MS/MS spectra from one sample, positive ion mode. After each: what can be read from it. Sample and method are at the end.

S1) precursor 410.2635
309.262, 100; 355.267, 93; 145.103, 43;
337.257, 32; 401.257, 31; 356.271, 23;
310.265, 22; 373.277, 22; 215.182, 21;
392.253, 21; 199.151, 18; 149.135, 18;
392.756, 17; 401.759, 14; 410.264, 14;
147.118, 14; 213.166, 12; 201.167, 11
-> Neutral losses: H2O to 392.253. Elutes at 5.6 min.

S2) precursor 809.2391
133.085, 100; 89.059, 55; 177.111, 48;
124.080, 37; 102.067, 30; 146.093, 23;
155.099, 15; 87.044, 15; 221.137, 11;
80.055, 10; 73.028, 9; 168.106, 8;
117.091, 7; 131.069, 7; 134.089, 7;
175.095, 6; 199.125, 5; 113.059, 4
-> By mass alone: 89.059 C4H9O2+, 87.044 C4H7O2+, 73.028 C3H5O2+. Elutes at 4.7 min.

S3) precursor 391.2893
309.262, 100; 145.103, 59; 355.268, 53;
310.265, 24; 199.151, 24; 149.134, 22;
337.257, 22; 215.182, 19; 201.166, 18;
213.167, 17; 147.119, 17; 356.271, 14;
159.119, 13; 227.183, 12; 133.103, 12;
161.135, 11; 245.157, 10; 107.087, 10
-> Ion formula C24H39O4+; adduct and structure open. This scan alone may not settle the call. Much of the strong signal is not assigned to this ion. Elutes at 5.6 min.

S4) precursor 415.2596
89.061, 100 = C4H9O2+ (*CCOCCO); 133.088, 75 = C6H13O3+ (*CCOCCOCCO); 177.114, 18 = C8H17O4+ (*CCOCCOCCOCCO);
202.110, 14; 249.068, 6; 134.091, 6;
145.051, 6 = C6H9O4+; 231.058, 5; 87.044, 5 = C4H7O2+;
413.219, 5; 227.107, 5 = C15H15O2+ loss of C3H24O8; 107.072, 4;
123.119, 4; 241.108, 3; 242.083, 3
-> [M+H]+ of C18H38O10, probably Nonaethylene glycol, OCCOCCOCCOCCOCCOCCOCCOCCOCCO. (p = 0.78). Elutes at 3.0 min.
Possible structures for C18H38O10 [M+H]+ (probability): Nonaethylene glycol, OCCOCCOCCOCCOCCOCCOCCOCCOCCO 78%; other 22%

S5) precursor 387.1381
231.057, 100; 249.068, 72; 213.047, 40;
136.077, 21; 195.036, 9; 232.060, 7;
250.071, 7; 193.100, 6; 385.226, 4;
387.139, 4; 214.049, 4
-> Reads as metal adduct ion. (p = 0.60). Elutes at 3.0 min.

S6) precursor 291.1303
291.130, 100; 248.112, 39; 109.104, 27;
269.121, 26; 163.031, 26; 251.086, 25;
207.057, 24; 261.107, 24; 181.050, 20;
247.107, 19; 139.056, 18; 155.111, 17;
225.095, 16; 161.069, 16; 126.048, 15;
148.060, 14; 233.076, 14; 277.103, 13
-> Best ion formula, uncertain: C13H20N2NaO4+. Another ion of the same compound would help confirm this. Elutes at 3.2 min.

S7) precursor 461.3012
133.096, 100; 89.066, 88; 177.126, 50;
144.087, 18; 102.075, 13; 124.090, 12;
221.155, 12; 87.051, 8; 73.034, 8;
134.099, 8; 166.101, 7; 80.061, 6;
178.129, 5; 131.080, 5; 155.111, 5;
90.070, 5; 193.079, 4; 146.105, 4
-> By mass alone: 133.096 C5H13N2O2+, 131.080 C5H11N2O2+. Elutes at 3.8 min.

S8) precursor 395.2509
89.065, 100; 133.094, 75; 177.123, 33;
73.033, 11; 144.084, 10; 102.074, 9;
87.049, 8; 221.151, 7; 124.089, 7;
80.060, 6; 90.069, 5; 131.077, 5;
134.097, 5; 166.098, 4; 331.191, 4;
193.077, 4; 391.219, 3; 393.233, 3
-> Best ion formula, uncertain: C21H35N2O5+. This scan alone may not settle the call. Much of the strong signal is not assigned to this ion. Elutes at 3.6 min.

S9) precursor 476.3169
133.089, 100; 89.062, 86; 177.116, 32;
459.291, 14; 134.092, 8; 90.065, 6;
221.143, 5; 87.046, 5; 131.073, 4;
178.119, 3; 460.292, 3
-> Ranked ion formulas (unconfirmed): C23H46N3O5S+ 0.21. Neutral losses: NH3 to 459.291. By mass alone: 89.062 C4H9O2+. Elutes at 3.1 min.

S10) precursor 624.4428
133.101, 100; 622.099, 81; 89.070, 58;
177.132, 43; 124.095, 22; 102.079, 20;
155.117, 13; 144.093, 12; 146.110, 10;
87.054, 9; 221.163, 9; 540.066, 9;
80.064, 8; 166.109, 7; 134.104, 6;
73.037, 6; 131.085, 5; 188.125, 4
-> By mass alone: 89.070 C3H9N2O+, 87.054 C3H7N2O+. Elutes at 4.1 min.

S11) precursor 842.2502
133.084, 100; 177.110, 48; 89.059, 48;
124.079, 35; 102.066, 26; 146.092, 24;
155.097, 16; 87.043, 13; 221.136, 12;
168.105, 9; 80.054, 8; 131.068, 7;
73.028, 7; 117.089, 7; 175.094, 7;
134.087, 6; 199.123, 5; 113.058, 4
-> By mass alone: 89.059 C4H9O2+, 87.043 C4H7O2+, 73.028 C3H5O2+. Elutes at 4.8 min.

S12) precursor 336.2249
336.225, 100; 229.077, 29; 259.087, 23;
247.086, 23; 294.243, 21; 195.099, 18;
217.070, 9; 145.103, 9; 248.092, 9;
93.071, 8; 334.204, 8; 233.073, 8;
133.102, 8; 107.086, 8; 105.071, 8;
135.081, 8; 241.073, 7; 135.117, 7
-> By mass alone: 107.086 C8H11+, 93.071 C7H9+. Elutes at 5.8 min.

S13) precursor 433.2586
433.261, 100 = C25H37O6+ (precursor); 119.086, 75 = C9H11+; 135.081, 63 = C9H11O+;
431.247, 37; 107.085, 28 = C8H11+; 331.228, 20 = C21H31O3+ loss of C4H6O3;
133.066, 16 = C9H9O+; 373.237, 10 = C23H33O4+ loss of C2H4O2; 133.102, 10 = C10H13+;
365.166, 9; 129.056, 9 = C6H9O3+; 303.121, 8 = C17H19O5+ loss of C8H18O;
383.179, 8; 136.085, 7; 81.071, 7 = C6H9+;
120.091, 7; 111.044, 7 = C6H7O2+; 173.133, 7 = C13H17+
-> Best ion formula, uncertain: C25H37O6+. (p = 0.54). Elutes at 5.8 min.

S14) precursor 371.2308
89.060, 100 = C4H9O2+ (*CCOCCO); 133.087, 74 = C6H13O3+ (*CCOCCOCCO); 177.113, 15 = C8H17O4+ (*CCOCCOCCOCCO);
369.192, 7; 205.092, 6; 141.067, 4;
371.226, 4 = C16H35O9+ (precursor); 134.091, 4
-> [M+H]+ of C16H34O9, probably Octaethylene glycol, OCCOCCOCCOCCOCCOCCOCCOCCO. (p = 0.89). Elutes at 2.8 min.
Possible structures for C16H34O9 [M+H]+ (probability): Octaethylene glycol, OCCOCCOCCOCCOCCOCCOCCOCCO 89%; other 11%

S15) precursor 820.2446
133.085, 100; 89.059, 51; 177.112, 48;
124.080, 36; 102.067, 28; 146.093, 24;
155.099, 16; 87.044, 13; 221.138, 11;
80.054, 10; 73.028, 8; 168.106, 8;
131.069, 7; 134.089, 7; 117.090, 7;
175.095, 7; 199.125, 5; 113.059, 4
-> By mass alone: 89.059 C4H9O2+, 87.044 C4H7O2+, 73.028 C3H5O2+. Elutes at 4.7 min.

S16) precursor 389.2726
325.256, 100 = C23H33O+ loss of CH2O2 + H2O; 147.118, 87 = C11H15+; 145.102, 36 = C11H13+;
353.251, 32 = C24H33O2+ loss of 2 H2O; 199.150, 28 = C15H19+ loss of C9H18O4; 371.262, 27 = C24H35O3+ loss of H2O;
307.245, 27 = C23H31+ loss of CH6O4; 213.166, 26 = C16H21+ loss of C8H16O4; 326.260, 22;
335.240, 21 = C24H31O+ loss of 3 H2O; 159.118, 19 = C12H15+; 161.134, 18 = C12H17+;
211.150, 15 = C16H19+ loss of C8H18O4; 133.103, 14 = C10H13+; 197.134, 14 = C15H17+ loss of C9H20O4;
243.141, 11; 157.102, 11 = C12H13+; 148.121, 11
-> [M+H]+ of C24H36O4; best candidate, uncertain: 3,12-Diketocholanic acid, CC(CCC(=O)O)C1CCC2C3CCC4CC(=O)CCC4(C)C3CC(=O)C12C. Likely class: Steroids and steroid derivatives. (p = 0.69). Elutes at 5.7 min.
Possible structures for C24H36O4 [M+H]+ (probability): 3,12-Diketocholanic acid, CC(CCC(=O)O)C1CCC2C3CCC4CC(=O)CCC4(C)C3CC(=O)C12C 69%; 7,12-Dioxo-5beta-cholan-24-oic acid, CC(CCC(=O)O)C1CCC2C3C(=O)CC4CCCCC4(C)C3CC(=O)C12C 3%; other 28%

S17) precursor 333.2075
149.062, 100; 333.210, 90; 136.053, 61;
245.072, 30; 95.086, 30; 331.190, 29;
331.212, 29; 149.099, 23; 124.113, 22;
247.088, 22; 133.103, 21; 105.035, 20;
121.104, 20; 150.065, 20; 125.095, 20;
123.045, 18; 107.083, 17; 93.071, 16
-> Best ion formula, uncertain: C20H29O4+. Elutes at 5.6 min.

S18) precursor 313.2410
149.062, 100; 109.102, 32 = C8H13+; 105.035, 23 = C7H5O+;
121.103, 22 = C9H13+ loss of C9H20O4; 245.073, 21; 81.070, 21 = C6H9+;
151.113, 20 = C10H15O+ loss of C8H18O3; 133.104, 20; 107.087, 19 = C8H11+;
93.070, 18 = C7H9+; 141.129, 15 = C9H17O+ loss of C9H16O3; 95.087, 15 = C7H11+;
135.118, 14 = C10H15+ loss of C8H18O4; 79.057, 12; 227.061, 12;
125.098, 12; 163.115, 11; 123.081, 11 = C8H11O+ loss of C10H22O3
-> Ion formula C18H33O4+; adduct and structure open. This scan alone may not settle the call. (p = 0.96). Elutes at 5.6 min.

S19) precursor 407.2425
407.243, 100 = C23H35O6+ (precursor); 405.228, 51; 405.261, 27;
209.081, 25 = C11H13O4+ loss of C12H22O2; 133.101, 12 = C10H13+; 109.102, 10 = C8H13+;
249.146, 10 = C15H21O3+ loss of C8H14O3; 119.085, 8 = C9H11+; 201.151, 8;
95.086, 8 = C7H11+; 149.097, 7 = C10H13O+; 145.103, 7 = C11H13+;
247.086, 6; 351.182, 6 = C19H27O6+ loss of C4H8; 95.051, 6 = C6H7O+;
147.117, 6 = C11H15+; 105.072, 5; 175.150, 5 = C13H19+
-> Best ion formula, uncertain: C23H35O6+. This scan alone may not settle the call. (p = 0.77). Elutes at 5.9 min.

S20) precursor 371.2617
147.118, 100 = C11H15+; 325.255, 53 = C23H33O+ loss of CH2O2; 145.102, 50 = C11H13+;
199.150, 32 = C15H19+ loss of C9H16O3; 161.134, 26 = C12H17+; 213.166, 24 = C16H21+ loss of C8H14O3;
307.245, 23 = C23H31+ loss of CH2O2 + H2O; 159.117, 20 = C12H15+; 353.249, 20 = C24H33O2+ loss of H2O;
133.103, 19; 105.071, 18 = C8H9+; 119.087, 18 = C9H11+;
157.102, 16 = C12H13+; 197.134, 14 = C15H17+ loss of C9H18O3; 185.134, 14 = C14H17+ loss of C10H18O3;
326.261, 13; 335.240, 13 = C24H31O+ loss of 2 H2O; 165.091, 13 = C10H13O2+
-> Best ion formula, uncertain: C24H35O3+. This scan alone may not settle the call. (p = 0.84). Elutes at 5.7 min.

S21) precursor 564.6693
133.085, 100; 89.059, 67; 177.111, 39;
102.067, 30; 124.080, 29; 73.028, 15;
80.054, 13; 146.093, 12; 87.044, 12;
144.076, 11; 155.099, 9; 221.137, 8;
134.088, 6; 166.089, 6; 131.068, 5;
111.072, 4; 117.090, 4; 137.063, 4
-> By mass alone: 89.059 C4H9O2+, 87.044 C4H7O2+, 73.028 C3H5O2+. Elutes at 4.3 min.

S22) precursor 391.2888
309.261, 100 = C23H33+ loss of CH6O4; 145.103, 61 = C11H13+; 355.267, 55 = C24H35O2+ loss of 2 H2O;
337.257, 25; 310.265, 25; 199.150, 25 = C15H19+ loss of C9H20O4;
149.134, 24 = C11H17+; 215.182, 22 = C16H23+ loss of C8H16O4; 147.118, 18 = C11H15+;
213.166, 18 = C16H21+ loss of C8H18O4; 201.166, 17 = C15H21+ loss of C9H18O4; 159.119, 15;
356.271, 13; 133.103, 13 = C10H13+; 161.134, 12 = C12H17+;
107.087, 12 = C8H11+; 227.182, 11 = C17H23+ loss of C7H16O4; 119.087, 10 = C9H11+
-> Likely formula C24H38O4 ([M+H]+, ion C24H39O4+). (p = 0.91). Elutes at 5.6 min.
Possible structures for C24H38O4 [M+H]+ (probability): Apocholic acid, CC(CCC(=O)O)C1CCC2=C3CCC4CC(O)CCC4(C)C3CC(O)C21C 30%; CC(CCC(=O)O)C1CCC2C3CCC4CCCCC4(C)C3C(=O)C(O)C12C 8%; 3beta-Hydroxy-11-oxo-5beta-cholan-24-oic Acid, CC(CCC(=O)O)C1CCC2C3CCC4CC(O)CCC4(C)C3C(=O)CC12C 6%; 3a,7k-chenodeoxy-cholic-acid, CC(CCC(=O)O)C1CCC2C3C(=O)CC4CC(O)CCC4(C)C3CCC12C 4%; other 52%

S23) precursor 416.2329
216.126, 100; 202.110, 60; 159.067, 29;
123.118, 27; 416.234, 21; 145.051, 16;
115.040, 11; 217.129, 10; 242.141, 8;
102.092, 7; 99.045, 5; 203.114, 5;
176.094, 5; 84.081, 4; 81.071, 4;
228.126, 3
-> Likely formula C20H33NO8 ([M+H]+, ion C20H34NO8+). Much of the strong signal is not assigned to this ion. Elutes at 2.9 min.

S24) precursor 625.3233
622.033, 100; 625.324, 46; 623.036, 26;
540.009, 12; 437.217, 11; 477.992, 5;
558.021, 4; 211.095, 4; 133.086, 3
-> Best ion formula, uncertain: C30H50NaO12+. This scan alone may not settle the call. Much of the strong signal is not assigned to this ion. Elutes at 5.8 min.

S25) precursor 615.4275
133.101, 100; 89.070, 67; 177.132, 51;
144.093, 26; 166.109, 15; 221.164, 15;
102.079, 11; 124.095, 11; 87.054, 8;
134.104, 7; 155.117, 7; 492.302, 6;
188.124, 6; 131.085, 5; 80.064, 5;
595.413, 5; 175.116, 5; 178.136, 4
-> By mass alone: 89.070 C3H9N2O+, 87.054 C3H7N2O+. Elutes at 4.1 min.

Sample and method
Species: Homo sapiens
Acquired on: impact
This injection: method: C18 RP-UHPLC, positive mode, Bruker Maxis Impact; material: Urine
Dataset: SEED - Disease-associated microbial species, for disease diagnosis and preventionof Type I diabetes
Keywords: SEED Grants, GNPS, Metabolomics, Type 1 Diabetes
